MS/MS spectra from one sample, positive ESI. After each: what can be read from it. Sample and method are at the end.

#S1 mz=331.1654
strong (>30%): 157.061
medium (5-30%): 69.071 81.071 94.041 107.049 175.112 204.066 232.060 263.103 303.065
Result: Precursor loses C5H8 to 263.103. Tentatively Saroclazine C, CC(C)=CCOc1ccc(CC2C(=O)N(C)C(=O)C(=O)N2C)cc1 (C18H22N2O4, [M+H]+). (p = 0.53). Retention 5.4 min.
Ranked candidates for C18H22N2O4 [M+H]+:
- 53% Saroclazine C, CC(C)=CCOc1ccc(CC2C(=O)N(C)C(=O)C(=O)N2C)cc1
- 47% something else

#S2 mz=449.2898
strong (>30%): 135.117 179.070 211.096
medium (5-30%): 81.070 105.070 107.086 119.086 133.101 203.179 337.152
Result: Peaks explained: 211.096 C11H15O4+, 179.070 C10H11O3+, 135.117 C10H15+, 133.101 C10H13+, 119.086 C9H11+, 81.070 C6H9+. Tentatively COC(=O)C1=C(C)C(C)(CC=C(C)CCC=C(C)CCC(O)C(C)(C)O)C(O)=C(C)C1=O (C26H40O6, [M+H]+). Class: Prenol lipids. (p = 0.62). Retention 5.4 min.
Ranked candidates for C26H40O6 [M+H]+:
- 62% COC(=O)C1=C(C)C(C)(CC=C(C)CCC=C(C)CCC(O)C(C)(C)O)C(O)=C(C)C1=O
- 7% COC(=O)C1=C(C)C(C)(CC=C(C)CCC2C(C)(O)CCC(O)C2(C)C)C(=O)C(C)=C1O
- 31% something else

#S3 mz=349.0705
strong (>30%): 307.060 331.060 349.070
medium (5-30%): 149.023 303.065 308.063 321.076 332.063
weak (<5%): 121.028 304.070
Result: Precursor loses H2O to 331.060, CO to 321.076, C2H2O to 307.060, CH2O2 to 303.065. Likely formula C20H12O6 ([M+H]+, ion C20H13O6+). (p = 0.76). Retention 5.4 min.
Ranked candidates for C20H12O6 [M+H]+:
- 5% Sphaerolone, O=C1C=C2OC3(O)CC(=O)c4c(O)cccc4C3=C2c2cccc(O)c21
- 3% 8-acetyl-1,6,11-trihydroxytetracene-5,12-dione, CC(=O)c1ccc2c(O)c3c(c(O)c2c1)C(=O)c1cccc(O)c1C3=O
- 3% O=C1C2=C3C(=O)c4c(O)cccc4C3(O)CC2C(=O)c2c(O)cccc21
- 89% something else

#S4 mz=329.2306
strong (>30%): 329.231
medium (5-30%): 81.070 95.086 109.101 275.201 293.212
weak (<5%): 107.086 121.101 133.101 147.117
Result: Likely formula C16H34O5 ([M+Na]+, ion C16H34NaO5+). Another ion of the same compound would help confirm this. (p = 0.79). Retention 5.4 min.

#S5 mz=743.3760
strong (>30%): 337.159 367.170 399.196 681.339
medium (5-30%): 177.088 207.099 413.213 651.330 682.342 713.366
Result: Precursor loses CH2O to 713.366. Tentative composition C42H56NaO10+. A better scan would help confirm this. (p = 0.85). Retention 5.4 min.

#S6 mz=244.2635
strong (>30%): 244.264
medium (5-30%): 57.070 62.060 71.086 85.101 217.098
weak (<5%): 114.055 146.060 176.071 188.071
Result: Fragment formulas: 85.101 C6H13+, 71.086 C5H11+, 62.060 C2H8NO+, 57.070 C4H9+. Likely formula C15H33NO ([M+H]+, ion C15H34NO+). (p = 0.79). Retention 5.4 min.
Ranked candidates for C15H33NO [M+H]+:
- 15% 2-(tridecan-2-ylamino)ethanol, CCCCCCCCCCCC(C)NCCO
- 85% something else

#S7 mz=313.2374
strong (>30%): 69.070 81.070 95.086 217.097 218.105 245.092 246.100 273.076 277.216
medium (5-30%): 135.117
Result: Precursor loses 2 H2O to 277.216. Ion formula C18H33O4+; adduct and structure open. (p = 0.98). Retention 5.4 min.

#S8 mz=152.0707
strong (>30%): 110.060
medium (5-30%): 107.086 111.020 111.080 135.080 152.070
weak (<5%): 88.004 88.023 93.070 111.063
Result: Precursor loses C2H2O to 110.060. Likely formula C8H9NO2 ([M+H]+, ion C8H10NO2+). (p = 0.82). Retention 5.4 min.
Ranked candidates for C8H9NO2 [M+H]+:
- 18% Acetaminophen, CC(=O)Nc1ccc(O)cc1
- 8% 3-Acetamidophenol, CC(=O)Nc1cccc(O)c1
- 74% something else

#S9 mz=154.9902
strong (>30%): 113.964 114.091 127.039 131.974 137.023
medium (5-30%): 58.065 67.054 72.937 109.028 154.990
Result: Reads as iron adduct ion (FeC4H7N2O+). A better scan would help confirm this. (p = 0.91). Retention 5.5 min.

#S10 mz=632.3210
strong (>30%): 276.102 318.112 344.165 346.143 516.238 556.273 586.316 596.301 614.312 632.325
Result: Precursor loses CH2O2 to 586.316. Likely formula C37H45NO8 ([M+H]+, ion C37H46NO8+). (p = 0.83). Retention 5.5 min.

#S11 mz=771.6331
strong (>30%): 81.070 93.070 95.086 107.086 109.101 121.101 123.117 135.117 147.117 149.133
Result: Fragments with one fitting formula: 109.101 C8H13+, 95.086 C7H11+, 81.070 C6H9+. No formula scored well. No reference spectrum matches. Retention 5.5 min.

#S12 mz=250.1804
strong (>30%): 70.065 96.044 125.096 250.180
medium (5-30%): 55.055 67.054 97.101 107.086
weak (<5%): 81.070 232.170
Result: Tentatively 1-(2,3-dihydro-1H-pyrrol-1-yl)-2-methyldec-8-ene-1,3-dione, CC=CCCCCC(=O)C(C)C(=O)N1C=CCC1 (C15H23NO2, [M+H]+). Class: Organooxygen compounds. (p = 0.51). Retention 5.5 min.
Ranked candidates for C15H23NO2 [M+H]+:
- 51% 1-(2,3-dihydro-1H-pyrrol-1-yl)-2-methyldec-8-ene-1,3-dione, CC=CCCCCC(=O)C(C)C(=O)N1C=CCC1
- 49% something else

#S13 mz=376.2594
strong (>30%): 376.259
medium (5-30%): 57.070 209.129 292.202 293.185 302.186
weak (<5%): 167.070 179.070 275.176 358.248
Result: Precursor loses H2O to 358.248. Peaks explained: 302.186 C17H24N3O2+, 293.185 C16H25N2O3+, 292.202 C16H26N3O2+, 57.070 C4H9+. Likely CC(C)(C)C(=O)Nc1cc(NC(=O)C(C)(C)C)cc(NC(=O)C(C)(C)C)c1 (C21H33N3O3, [M+H]+). (p = 0.75). Retention 5.5 min.
Ranked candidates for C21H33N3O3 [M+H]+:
- 75% CC(C)(C)C(=O)Nc1cc(NC(=O)C(C)(C)C)cc(NC(=O)C(C)(C)C)c1
- 25% something else

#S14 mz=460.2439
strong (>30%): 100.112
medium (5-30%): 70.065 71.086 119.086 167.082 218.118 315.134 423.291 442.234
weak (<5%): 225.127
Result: Candidate ion formulas, none certain: C24H34N3O6+ 0.88. The first would be C24H33N3O6 as [M+H]+. Under C24H34N3O6+: peaks explained: 315.134 C17H19N2O4+, 100.112 C6H14N+, 71.086 C5H11+. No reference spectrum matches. Retention 5.5 min.

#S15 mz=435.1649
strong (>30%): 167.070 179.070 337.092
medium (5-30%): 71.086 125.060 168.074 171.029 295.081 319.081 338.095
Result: Main product ions: 337.092 C16H17O8+, 319.081 C16H15O7+, 295.081 C14H15O7+, 179.070 C10H11O3+, 171.029 C7H7O5+, 167.070 C9H11O3+. Tentative composition C22H27O9+. (p = 0.65). Retention 5.6 min.

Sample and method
Source given for the study: Alternaria
Mass spectrometer: Q Exactive
Preparation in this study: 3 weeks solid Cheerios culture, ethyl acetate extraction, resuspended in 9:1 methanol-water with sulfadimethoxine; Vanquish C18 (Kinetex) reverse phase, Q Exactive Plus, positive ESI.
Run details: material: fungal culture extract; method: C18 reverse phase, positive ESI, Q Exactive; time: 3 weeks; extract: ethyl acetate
Data set: Chemical and Genetic Fungal Diversity
MassIVE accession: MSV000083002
